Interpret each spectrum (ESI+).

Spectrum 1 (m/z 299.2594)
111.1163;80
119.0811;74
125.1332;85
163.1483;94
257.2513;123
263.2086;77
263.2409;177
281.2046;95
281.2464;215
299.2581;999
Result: Ion formula probably C18H35O3+. RT = 6.5 min

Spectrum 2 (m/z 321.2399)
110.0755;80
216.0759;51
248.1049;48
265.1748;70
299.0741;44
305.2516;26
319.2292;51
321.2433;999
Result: Ion formula probably C18H34NaO3+. This ion alone may not settle the call. RT = 6.5 min

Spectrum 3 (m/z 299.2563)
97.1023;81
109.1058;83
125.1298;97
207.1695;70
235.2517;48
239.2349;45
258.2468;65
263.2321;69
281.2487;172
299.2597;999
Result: Ion formula probably C18H35O3+. RT = 6.6 min

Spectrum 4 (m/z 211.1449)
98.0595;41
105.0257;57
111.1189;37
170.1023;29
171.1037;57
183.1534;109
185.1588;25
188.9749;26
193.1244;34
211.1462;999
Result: Composition C11H19N2O2+; not identified further. A better scan would help confirm this. RT = 6.7 min

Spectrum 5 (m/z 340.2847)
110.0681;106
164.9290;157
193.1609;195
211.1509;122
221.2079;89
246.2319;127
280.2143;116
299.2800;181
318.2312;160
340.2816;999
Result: Ion formula probably C20H38NO3+. This ion alone may not settle the call. RT = 6.7 min

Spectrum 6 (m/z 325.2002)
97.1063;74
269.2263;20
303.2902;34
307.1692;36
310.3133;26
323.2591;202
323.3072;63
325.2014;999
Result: Composition C16H30NaO5+; not identified further. This ion alone may not settle the call. RT = 6.8 min

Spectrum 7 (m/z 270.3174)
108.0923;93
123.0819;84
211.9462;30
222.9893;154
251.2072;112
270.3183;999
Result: Ion formula probably C18H40N+. A better scan would help confirm this. RT = 6.8 min

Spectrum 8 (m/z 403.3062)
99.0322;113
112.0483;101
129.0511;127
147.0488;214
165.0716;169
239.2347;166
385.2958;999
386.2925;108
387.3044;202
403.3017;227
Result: Composition C22H43O6+; not identified further. Likely class: Fatty Acyls. A better scan would help confirm this. Estimated probability 0.92. RT = 6.9 min.
Possible structures (probability): Span 40, CCCCCCCCCCCCCCCC(=O)OCC(O)C1OCC(O)C1O as [M+H]+ (0.13); 2,3,4,5,6-pentahydroxyhexyl hexadecanoate, CCCCCCCCCCCCCCCC(=O)OCC(O)C(O)C(O)C(O)CO as [M+H-H2O]+ (0.03); none of these (0.84)
Peak assignments: m/z 403.3017 precursor; m/z 385.2958 C22H41O5+ (loss of H2O); m/z 239.2347 C16H31O+

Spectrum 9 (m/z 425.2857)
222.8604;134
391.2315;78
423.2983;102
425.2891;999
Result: Ion formula probably C22H42NaO6+. This ion alone may not settle the call. RT = 6.9 min

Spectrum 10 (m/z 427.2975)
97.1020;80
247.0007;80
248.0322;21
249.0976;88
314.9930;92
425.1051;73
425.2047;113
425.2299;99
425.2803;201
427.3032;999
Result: Composition C22H44NaO6+; not identified further. This ion alone may not settle the call. RT = 6.9 min

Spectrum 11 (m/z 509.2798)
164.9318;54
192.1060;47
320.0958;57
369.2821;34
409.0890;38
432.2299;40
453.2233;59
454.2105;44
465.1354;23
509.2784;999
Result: Ion formula probably C29H43NaO4P+. This ion alone may not settle the call. RT = 6.9 min

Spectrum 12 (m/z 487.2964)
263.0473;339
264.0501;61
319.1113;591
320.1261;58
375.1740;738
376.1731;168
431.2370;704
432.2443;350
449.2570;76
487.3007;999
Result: Tentatively CC(C)(C)c1cc2c(c(C(C)(C)C)c1)OP(=O)(O)Oc1c(cc(C(C)(C)C)cc1C(C)(C)C)C2 (C29H43O4P, [M+H]+). Likely class: Organic phosphoric acids and derivatives. Estimated probability 0.54. RT = 6.9 min.
Possible structures for C29H43O4P [M+H]+ (probability): CC(C)(C)c1cc2c(c(C(C)(C)C)c1)OP(=O)(O)Oc1c(cc(C(C)(C)C)cc1C(C)(C)C)C2 (0.54); COP1(=O)Oc2c(cc(C(C)(C)C)cc2C(C)(C)C)-c2cc(C(C)(C)C)cc(C(C)(C)C)c2O1 (0.03); CC(C)(C)c1cc(C(C)(C)C)c2cc1Cc1cc(c(C(C)(C)C)cc1C(C)(C)C)OP(=O)(O)O2 (0.03); none of these (0.40)
Peak assignments: m/z 487.3007 precursor; m/z 431.2370 C25H36O4P+ (loss of C4H8); m/z 375.1740 C21H28O4P+; m/z 319.1113 C17H20O4P+

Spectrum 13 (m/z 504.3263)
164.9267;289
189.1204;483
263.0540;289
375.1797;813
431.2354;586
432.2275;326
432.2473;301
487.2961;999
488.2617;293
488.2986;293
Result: Ion formula probably C31H42N3O3+. A better scan would help confirm this. Estimated probability 0.60. RT = 6.9 min.
Peak assignments: m/z 487.2961 C31H39N2O3+ (loss of NH3); m/z 432.2275 C26H30N3O3+ (loss of C5H12); m/z 431.2354 C27H31N2O3+ (loss of C4H11N)

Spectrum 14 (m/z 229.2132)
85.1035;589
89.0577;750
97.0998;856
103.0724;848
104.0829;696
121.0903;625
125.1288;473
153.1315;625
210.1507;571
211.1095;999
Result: Composition C14H29O2+; not identified further. A better scan would help confirm this. RT = 7.0 min

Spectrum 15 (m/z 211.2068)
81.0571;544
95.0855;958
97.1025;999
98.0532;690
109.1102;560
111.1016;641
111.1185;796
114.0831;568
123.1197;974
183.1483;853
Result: Ion formula probably C14H27O+. A better scan would help confirm this. RT = 7.0 min

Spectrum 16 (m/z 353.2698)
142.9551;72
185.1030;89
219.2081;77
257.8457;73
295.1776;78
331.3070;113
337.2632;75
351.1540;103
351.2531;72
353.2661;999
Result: Ion formula probably C19H38NaO4+. This ion alone may not settle the call. RT = 7.1 min

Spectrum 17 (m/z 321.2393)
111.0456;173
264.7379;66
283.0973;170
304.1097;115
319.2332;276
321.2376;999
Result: Composition C18H34NaO3+; not identified further. This ion alone may not settle the call. RT = 7.1 min

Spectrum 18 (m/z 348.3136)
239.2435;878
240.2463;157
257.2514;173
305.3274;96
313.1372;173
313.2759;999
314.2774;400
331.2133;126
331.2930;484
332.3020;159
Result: Composition C19H42NO4+; not identified further. A better scan would help confirm this. RT = 7.2 min

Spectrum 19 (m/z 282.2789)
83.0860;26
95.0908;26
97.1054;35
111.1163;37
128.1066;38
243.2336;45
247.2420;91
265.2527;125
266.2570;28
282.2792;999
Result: Composition C18H36NO+; not identified further. RT = 7.3 min

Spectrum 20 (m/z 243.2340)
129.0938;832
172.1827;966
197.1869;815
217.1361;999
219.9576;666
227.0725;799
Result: Ion formula probably C15H31O2+. A better scan would help confirm this. RT = 7.3 min

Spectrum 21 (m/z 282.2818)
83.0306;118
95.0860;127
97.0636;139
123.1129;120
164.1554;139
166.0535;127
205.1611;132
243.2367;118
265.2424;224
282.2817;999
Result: Composition C18H36NO+; not identified further. A better scan would help confirm this. RT = 7.3 min

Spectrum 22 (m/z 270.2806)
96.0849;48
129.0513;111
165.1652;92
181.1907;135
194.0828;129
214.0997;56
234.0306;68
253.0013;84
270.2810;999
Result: Ion formula probably C17H36NO+. A better scan would help confirm this. RT = 7.4 min

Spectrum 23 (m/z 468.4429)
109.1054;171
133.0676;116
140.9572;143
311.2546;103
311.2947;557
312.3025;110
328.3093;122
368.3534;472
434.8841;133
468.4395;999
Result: Ion formula probably C29H58NO3+. A better scan would help confirm this. Estimated probability 0.67. RT = 7.4 min.
Peak assignments: m/z 468.4395 precursor; m/z 368.3534 C23H46NO2+; m/z 311.2947 C20H39O2+; m/z 311.2546 C19H35O3+

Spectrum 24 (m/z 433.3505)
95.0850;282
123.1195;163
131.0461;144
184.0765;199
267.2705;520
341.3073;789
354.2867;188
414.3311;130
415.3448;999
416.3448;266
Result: Ion formula probably C24H49O6+. Estimated probability 0.51. RT = 7.5 min.
Possible structures for C24H48O6 [M+H]+ (probability): 3-(2,3-Dihydroxypropoxy)-2-hydroxypropyl stearate, CCCCCCCCCCCCCCCCCC(=O)OCC(O)COCC(O)CO (0.43); none of these (0.57)
Peak assignments: m/z 415.3448 C24H47O5+ (loss of H2O); m/z 341.3073 C21H41O3+ (loss of C3H8O3); m/z 267.2705 C18H35O+; m/z 95.0850 C7H11+

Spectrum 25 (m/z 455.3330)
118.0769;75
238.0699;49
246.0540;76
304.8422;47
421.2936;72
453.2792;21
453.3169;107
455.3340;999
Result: Ion formula probably C24H48NaO6+. This ion alone may not settle the call. RT = 7.5 min

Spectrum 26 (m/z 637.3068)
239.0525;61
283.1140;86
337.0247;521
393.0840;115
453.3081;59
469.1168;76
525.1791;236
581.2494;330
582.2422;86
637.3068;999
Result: Ion formula probably C33H51O8P2+. Estimated probability 0.58. RT = 7.5 min.
Possible structures for C33H50O8P2 [M+H]+ (probability): CC(C)(C)c1ccc(OP2(=O)OCC3(CO2)COP(=O)(Oc2ccc(C(C)(C)C)cc2C(C)(C)C)OC3)c(C(C)(C)C)c1 (0.47); none of these (0.53)
Peak assignments: m/z 637.3068 precursor; m/z 525.1791 C25H35O8P2+; m/z 469.1168 C21H27O8P2+; m/z 393.0840 C15H23O8P2+

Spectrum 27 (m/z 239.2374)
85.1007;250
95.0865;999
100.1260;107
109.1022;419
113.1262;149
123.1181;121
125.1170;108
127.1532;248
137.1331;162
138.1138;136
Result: Ion formula probably C16H31O+. Estimated probability 0.60. RT = 7.6 min.
Peak assignments: m/z 137.1331 C10H17+; m/z 123.1181 C9H15+; m/z 109.1022 C8H13+; m/z 95.0865 C7H11+; m/z 85.1007 C6H13+

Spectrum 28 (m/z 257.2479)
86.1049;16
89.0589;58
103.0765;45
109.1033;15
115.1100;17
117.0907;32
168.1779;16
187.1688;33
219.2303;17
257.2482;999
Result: Ion formula probably C16H33O2+. Likely class: Fatty Acyls. Estimated probability 0.86. RT = 7.7 min.
Possible structures for C16H32O2 [M+H]+ (probability): Methyl pentadecanoate, CCCCCCCCCCCCCCC(=O)OC (0.10); Palmitic acid, CCCCCCCCCCCCCCCC(=O)O (0.05); Ethyl myristate, CCCCCCCCCCCCCC(=O)OCC (0.05); 9,13-dimethyltetradecanoic acid, CC(C)CCCC(C)CCCCCCCC(=O)O (0.04); none of these (0.76)
Peak assignments: m/z 257.2482 precursor; m/z 187.1688 C11H23O2+ (loss of C5H10); m/z 117.0907 C6H13O2+; m/z 115.1100 C7H15O+; m/z 103.0765 C5H11O2+

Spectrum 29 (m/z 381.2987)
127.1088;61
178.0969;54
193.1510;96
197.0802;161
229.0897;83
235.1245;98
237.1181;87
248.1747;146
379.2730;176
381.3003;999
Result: Composition C21H42NaO4+; not identified further. This ion alone may not settle the call. RT = 7.8 min

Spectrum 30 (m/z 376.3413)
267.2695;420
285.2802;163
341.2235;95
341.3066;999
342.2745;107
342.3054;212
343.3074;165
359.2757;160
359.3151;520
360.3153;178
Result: A weak lead: MG 18:0, C21H42O4, [M+NH4]+. Estimated probability 0.62. RT = 7.9 min.
Peak assignments: m/z 359.3151 C21H43O4+ (loss of NH3); m/z 341.3066 C21H41O3+ (loss of H2O + NH3); m/z 285.2802 C18H37O2+ (loss of C3H9NO2); m/z 267.2695 C18H35O+

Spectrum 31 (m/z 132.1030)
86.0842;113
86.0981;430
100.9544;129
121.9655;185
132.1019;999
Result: C6H14NO2+; most likely C6H13NO2 as [M+H]+. No structure assigned. Likely class: Carboxylic acids and derivatives. A better scan would help confirm this. Estimated probability 0.79. RT = 8.0 min.
Possible structures for C6H13NO2 [M+H]+ (probability): Isoleucine, CCC(C)C(N)C(=O)O (0.27); Leucine, CC(C)CC(N)C(=O)O (0.04); none of these (0.69)
Peak assignments: m/z 132.1019 precursor; m/z 86.0981 C5H12N+ (loss of CH2O2)

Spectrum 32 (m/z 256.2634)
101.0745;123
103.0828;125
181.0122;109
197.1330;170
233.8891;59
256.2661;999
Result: Ion formula probably C16H34NO+. RT = 8.0 min

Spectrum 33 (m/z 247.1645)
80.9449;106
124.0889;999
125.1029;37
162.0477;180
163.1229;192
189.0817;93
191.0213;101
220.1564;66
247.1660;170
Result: Ion formula probably C12H19N6+. A better scan would help confirm this. Some main peaks are unassigned, so the spectrum may be mixed. RT = 8.1 min

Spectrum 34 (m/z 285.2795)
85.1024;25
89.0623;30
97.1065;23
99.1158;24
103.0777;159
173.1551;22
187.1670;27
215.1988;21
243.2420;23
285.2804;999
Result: Ion formula probably C18H37O2+. RT = 8.2 min

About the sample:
Sample origin: Staphylococcus caprae
Mass spectrometer: maXis
Material: bacterial culture supernatant extract
Medium: Tryptic Soy Broth
Extract: methanol
Setting: healthy human skin isolate
Title: Staphylococcus healthy skin isolates
